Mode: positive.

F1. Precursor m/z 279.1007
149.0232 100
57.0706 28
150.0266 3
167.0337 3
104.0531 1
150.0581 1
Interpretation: Tentatively gamma-Glutamylmethionine, CSCCC(NC(=O)CCC(N)C(=O)O)C(=O)O or a related isomer (C10H18N2O5S, [M+H]+). The call may need more than this one scan. The spectrum may be mixed. RT 5.6 min. CE 30.
Chance of each structure for C10H18N2O5S [M+H]+: gamma-Glutamylmethionine, CSCCC(NC(=O)CCC(N)C(=O)O)C(=O)O, p=0.35; other, p=0.65

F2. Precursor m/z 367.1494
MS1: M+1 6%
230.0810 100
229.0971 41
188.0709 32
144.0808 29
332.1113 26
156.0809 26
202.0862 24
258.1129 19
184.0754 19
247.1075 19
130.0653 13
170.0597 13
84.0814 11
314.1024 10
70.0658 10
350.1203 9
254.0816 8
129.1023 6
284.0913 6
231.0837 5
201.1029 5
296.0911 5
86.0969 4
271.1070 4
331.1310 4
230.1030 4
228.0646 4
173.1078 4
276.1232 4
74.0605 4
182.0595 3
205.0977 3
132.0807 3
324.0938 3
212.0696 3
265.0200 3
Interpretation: [M+H]+ of C17H22N2O7; probably 1-beta-D-Glucopyranosyl-L-tryptophan, NC(Cc1cn(C2OC(CO)C(O)C(O)C2O)c2ccccc12)C(=O)O or a near isomer. RT 5.6 min. CE 30.
Chance of each structure for C17H22N2O7 [M+H]+: Tryptophan 2-C-mannoside, NC(Cc1c(C2OC(CO)C(O)C(O)C2O)[nH]c2ccccc12)C(=O)O, p=0.30; O=C(O)C1Cc2c([nH]c3ccccc23)C(C(O)C(O)C(O)C(O)CO)N1, p=0.12; 1-beta-D-Glucopyranosyl-L-tryptophan, NC(Cc1cn(C2OC(CO)C(O)C(O)C2O)c2ccccc12)C(=O)O, p=0.10; other, p=0.48

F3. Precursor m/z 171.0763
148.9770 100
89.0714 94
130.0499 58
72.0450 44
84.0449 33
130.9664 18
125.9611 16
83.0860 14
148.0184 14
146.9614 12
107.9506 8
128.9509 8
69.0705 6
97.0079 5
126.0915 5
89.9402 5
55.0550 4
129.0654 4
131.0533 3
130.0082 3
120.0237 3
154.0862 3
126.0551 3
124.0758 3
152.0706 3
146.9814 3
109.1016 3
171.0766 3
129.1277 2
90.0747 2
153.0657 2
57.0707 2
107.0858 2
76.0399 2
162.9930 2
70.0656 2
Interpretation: Fragments: 130.0499 C5H8NO3+, 89.0714 C3H9N2O+, 84.0449 C4H6NO+, 72.0450 C3H6NO+. The ion is C7H11N2O3+. The spectrum may be mixed. RT 5.6 min. CE 30.

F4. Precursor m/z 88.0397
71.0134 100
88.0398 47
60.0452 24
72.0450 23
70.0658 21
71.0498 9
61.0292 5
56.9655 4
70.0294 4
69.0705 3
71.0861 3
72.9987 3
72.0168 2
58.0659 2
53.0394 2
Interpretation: Mass differences fit NH3 to 71.0134. Assigned ions: 71.0134 C3H3O2+, 70.0294 C3H4NO+, 61.0292 C2H5O2+, 60.0452 C2H6NO+. C3H6NO2+; most likely C3H5NO2 as [M+H]+. No structure assigned. The spectrum may be mixed. RT 5.6 min. CE 30.
Chance of each structure for C3H5NO2 [M+H]+: 3-oxopropanamide, NC(=O)CC=O, p=0.28; other, p=0.72

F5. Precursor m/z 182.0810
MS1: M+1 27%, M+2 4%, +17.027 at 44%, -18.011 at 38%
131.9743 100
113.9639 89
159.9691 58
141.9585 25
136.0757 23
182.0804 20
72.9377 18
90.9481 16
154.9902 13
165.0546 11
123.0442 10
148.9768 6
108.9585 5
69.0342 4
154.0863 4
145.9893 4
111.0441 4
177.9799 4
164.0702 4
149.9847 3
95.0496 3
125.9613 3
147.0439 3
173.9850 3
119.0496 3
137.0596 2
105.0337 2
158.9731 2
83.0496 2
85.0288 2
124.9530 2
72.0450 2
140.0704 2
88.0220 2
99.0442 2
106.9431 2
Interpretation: Mass differences fit NH3 to 165.0546, CH2O2 to 136.0757. Small ions: 136.0757 C8H10NO+, 123.0442 C7H7O2+. Possible markers: 136.0757 (tyrosine immonium). RT 5.6 min. CE 30.

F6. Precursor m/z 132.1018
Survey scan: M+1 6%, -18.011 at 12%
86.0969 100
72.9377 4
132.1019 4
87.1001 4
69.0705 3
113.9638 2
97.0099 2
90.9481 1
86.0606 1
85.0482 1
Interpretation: Mass differences fit CH2O2 to 86.0969. Tentatively Isoleucine, CCC(C)C(N)C(=O)O or a related isomer (C6H13NO2, [M+H]+). Likely class: Carboxylic acids and derivatives. RT 5.6 min. CE 30.
Chance of each structure for C6H13NO2 [M+H]+: Isoleucine, CCC(C)C(N)C(=O)O, p=0.61; Leucine, CC(C)CC(N)C(=O)O, p=0.06; other, p=0.33

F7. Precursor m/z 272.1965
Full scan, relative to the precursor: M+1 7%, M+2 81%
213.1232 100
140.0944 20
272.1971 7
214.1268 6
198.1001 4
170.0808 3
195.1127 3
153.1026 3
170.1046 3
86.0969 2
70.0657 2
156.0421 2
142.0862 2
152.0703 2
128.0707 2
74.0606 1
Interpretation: Mass differences fit C3H9N to 213.1232. Tentative composition C13H26N3O3+. The call may need more than this one scan. RT 5.6 min. CE 30.

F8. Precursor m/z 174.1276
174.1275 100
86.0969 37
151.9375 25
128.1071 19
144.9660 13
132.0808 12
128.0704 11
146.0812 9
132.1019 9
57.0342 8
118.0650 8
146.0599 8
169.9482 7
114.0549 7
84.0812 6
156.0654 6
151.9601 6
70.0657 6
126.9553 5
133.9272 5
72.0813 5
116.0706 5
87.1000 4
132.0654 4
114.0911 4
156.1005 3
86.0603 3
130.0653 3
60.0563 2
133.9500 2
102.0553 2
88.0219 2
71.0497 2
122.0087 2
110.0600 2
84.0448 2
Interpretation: Mass differences fit C3H6 to 132.0808. Peaks explained: 132.0808 C9H10N+, 118.0650 C8H8N+, 86.0969 C5H12N+, 84.0812 C5H10N+. Tentative composition C12H16N+. The spectrum may be mixed. RT 5.6 min. CE 30.

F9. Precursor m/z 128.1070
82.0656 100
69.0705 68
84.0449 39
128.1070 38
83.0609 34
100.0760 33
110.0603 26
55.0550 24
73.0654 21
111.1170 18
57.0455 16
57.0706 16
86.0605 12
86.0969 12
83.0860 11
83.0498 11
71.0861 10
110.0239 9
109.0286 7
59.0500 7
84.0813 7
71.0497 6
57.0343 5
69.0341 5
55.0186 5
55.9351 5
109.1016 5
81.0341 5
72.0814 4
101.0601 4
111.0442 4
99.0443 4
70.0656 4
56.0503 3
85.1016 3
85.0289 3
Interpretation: Mass differences fit C2H4 to 100.0760, C2H6O to 82.0656. Peaks explained: 100.0760 C5H10NO+, 84.0449 C4H6NO+, 82.0656 C5H8N+, 73.0654 C4H9O+, 69.0705 C5H9+, 55.0550 C4H7+. C7H14NO+; most likely C7H13NO as [M+H]+. No structure assigned. The spectrum may be mixed. RT 5.6 min. CE 30.

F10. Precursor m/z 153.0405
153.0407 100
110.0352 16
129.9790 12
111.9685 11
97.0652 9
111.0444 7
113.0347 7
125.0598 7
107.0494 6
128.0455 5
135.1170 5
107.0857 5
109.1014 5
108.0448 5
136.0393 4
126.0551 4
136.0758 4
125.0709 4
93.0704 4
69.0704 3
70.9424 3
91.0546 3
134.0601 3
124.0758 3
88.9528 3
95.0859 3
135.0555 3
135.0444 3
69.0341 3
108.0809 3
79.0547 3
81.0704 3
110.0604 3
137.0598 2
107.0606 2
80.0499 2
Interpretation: Mass differences fit HNCO to 110.0352. Tentative composition C5H5N4O2+. This scan alone may not settle the call. The spectrum may be mixed. RT 5.6 min. CE 30.

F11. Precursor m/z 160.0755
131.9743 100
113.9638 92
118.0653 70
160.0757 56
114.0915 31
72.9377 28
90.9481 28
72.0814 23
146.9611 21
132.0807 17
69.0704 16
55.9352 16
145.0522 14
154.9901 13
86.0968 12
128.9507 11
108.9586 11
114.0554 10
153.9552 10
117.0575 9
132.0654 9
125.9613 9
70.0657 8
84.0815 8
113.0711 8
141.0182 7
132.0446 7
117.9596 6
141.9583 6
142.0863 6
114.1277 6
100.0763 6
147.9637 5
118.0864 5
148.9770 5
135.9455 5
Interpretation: Mass differences fit C2H2O to 118.0653. Main product ions: 132.0807 C9H10N+, 118.0653 C8H8N+. C10H10NO+; most likely C10H9NO as [M+H]+. No structure assigned. Much of the strong signal is not assigned to this ion. The spectrum may be mixed. RT 5.6 min. CE 30.

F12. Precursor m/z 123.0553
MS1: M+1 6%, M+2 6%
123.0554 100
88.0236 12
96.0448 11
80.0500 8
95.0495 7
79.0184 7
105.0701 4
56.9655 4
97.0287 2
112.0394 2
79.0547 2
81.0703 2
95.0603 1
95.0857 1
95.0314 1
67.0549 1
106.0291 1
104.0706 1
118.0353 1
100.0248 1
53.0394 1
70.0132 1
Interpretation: Mass differences fit HCN to 96.0448, HNCO to 80.0500. Main product ions: 96.0448 C5H6NO+, 95.0603 C5H7N2+, 80.0500 C5H6N+, 79.0184 C5H3O+. Tentatively Nicotinamide, NC(=O)c1cccnc1 (C6H6N2O, [M+H]+). RT 5.6 min. CE 30.

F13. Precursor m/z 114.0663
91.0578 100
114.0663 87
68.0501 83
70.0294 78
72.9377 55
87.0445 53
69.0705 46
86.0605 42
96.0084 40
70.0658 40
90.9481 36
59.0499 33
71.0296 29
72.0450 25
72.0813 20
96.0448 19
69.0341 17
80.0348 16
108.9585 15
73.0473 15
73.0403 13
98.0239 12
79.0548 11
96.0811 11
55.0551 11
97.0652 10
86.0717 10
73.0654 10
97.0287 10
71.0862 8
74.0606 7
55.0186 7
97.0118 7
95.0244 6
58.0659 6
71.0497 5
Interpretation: Tentative composition C4H8N3O+. The call may need more than this one scan. The spectrum may be mixed. RT 5.7 min. CE 30.

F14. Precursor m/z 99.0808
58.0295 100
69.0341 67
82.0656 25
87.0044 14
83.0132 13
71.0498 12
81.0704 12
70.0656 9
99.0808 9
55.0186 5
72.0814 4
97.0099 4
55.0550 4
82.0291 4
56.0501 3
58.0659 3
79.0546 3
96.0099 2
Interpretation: Main product ions: 81.0704 C6H9+, 71.0498 C4H7O+, 69.0341 C4H5O+, 55.0186 C3H3O+. Tentative composition C6H11O+. The spectrum may be mixed. RT 5.6 min. CE 30.

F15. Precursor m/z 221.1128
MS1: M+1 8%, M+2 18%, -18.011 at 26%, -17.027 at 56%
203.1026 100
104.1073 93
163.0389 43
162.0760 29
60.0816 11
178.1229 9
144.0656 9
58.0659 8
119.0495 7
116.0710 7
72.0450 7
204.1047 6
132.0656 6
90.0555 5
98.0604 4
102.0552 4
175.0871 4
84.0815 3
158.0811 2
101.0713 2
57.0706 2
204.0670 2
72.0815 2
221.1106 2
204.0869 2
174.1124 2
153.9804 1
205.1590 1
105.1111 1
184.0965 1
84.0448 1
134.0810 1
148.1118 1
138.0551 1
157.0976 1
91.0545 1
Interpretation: Mass differences fit H2O to 203.1026. Peaks explained: 203.1026 C8H15N2O4+, 162.0760 C6H12NO4+, 104.1073 C5H14NO+, 60.0816 C3H10N+. C8H17N2O5+; most likely C8H16N2O5 as [M+H]+. No structure assigned. RT 5.6 min. CE 30.
Chance of each structure for C8H16N2O5 [M+H]+: 5-amino-2-(2,3-dihydroxypropylamino)-5-oxopentanoic acid, NC(=O)CCC(NCC(O)CO)C(=O)O, p=0.08; CC(NC(CCC(N)=O)C(=O)O)C(O)O, p=0.06; other, p=0.86

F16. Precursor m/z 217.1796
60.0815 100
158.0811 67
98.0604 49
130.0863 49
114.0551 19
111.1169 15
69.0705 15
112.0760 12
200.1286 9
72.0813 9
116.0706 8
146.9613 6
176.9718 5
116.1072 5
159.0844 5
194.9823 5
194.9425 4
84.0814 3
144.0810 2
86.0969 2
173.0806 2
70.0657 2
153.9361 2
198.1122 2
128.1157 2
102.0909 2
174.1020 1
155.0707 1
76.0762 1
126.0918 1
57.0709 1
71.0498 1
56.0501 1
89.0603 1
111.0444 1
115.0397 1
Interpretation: Tentative composition C12H25O3+. Another ion of the same compound would help confirm this. Much of the strong signal is not assigned to this ion. The spectrum may be mixed. RT 5.6 min. CE 30.

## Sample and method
Source: Mus musculus
Instrument: Thermo Q Exactive Orbitrap
Time: day 21 after surgery
Method: positive mode
Strain: C57BL/6
Material: kidney
Treatment: sham surgery
Data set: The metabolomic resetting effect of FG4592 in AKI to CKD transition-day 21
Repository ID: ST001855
